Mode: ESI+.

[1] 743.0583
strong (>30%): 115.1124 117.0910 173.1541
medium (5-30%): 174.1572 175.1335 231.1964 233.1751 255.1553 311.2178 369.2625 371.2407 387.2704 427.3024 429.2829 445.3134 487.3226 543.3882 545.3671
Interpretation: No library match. No formula scored well. Small ions: 115.1124 C7H15O+. It comes off at 9.3 min.

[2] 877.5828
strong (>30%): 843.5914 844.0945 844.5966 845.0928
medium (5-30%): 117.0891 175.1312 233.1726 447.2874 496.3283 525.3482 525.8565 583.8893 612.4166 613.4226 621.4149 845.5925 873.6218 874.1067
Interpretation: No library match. No formula scored well. It comes off at 9.9 min.

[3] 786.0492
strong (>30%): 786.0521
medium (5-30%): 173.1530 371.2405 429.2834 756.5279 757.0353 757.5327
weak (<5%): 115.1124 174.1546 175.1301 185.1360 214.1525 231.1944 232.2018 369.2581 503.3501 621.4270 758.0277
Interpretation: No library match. No formula scored well. Small ions: 115.1124 C7H15O+. It comes off at 9.4 min.

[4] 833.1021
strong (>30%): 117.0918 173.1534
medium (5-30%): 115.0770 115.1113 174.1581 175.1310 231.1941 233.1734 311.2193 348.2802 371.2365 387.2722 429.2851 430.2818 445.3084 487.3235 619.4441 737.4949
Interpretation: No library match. No formula scored well. Small ions: 117.0918 C6H13O2+. It comes off at 9.8 min.

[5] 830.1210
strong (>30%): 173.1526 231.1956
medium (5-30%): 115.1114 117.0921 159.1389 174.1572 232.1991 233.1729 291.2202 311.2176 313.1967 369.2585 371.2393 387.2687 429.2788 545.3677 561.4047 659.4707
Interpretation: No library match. No formula scored well. Small ions: 159.1389 C9H19O2+, 117.0921 C6H13O2+. It comes off at 9.8 min.

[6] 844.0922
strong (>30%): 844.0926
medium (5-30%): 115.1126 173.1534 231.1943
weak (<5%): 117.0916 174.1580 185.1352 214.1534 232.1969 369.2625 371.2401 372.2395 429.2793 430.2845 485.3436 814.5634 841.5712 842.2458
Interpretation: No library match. No formula scored well. Small ions: 117.0916 C6H13O2+, 115.1126 C7H15O+. It comes off at 9.8 min.

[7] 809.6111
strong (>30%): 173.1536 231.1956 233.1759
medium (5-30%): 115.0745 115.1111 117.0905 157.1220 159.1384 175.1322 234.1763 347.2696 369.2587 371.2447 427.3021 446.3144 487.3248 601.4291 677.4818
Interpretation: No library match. No formula scored well. Small ions: 159.1384 C9H19O2+. It comes off at 9.5 min.

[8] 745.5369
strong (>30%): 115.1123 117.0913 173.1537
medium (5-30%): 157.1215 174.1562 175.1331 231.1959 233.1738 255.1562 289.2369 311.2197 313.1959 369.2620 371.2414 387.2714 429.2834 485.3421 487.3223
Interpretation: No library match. No formula scored well. Small ions: 117.0913 C6H13O2+, 115.1123 C7H15O+. It comes off at 9.2 min.

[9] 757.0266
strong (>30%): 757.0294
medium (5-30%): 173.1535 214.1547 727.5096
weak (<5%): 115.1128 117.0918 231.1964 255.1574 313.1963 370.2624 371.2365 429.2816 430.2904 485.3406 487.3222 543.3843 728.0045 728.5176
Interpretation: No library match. No formula scored well. Small ions: 117.0918 C6H13O2+, 115.1128 C7H15O+. It comes off at 9.2 min.

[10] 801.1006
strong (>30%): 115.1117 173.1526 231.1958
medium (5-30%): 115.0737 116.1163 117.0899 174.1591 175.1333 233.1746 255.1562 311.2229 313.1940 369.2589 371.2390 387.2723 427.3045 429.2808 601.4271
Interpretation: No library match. No formula scored well. It comes off at 9.7 min.

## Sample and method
Sample origin: Homo sapiens
Acquired on: maXis
Side: Left
Clinical group: transplant recipients, chronic illness
Treatment: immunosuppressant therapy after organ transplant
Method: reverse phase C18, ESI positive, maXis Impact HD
Material: axilla skin swab
Time: lab visit
Extract: methanol 100%
Dataset: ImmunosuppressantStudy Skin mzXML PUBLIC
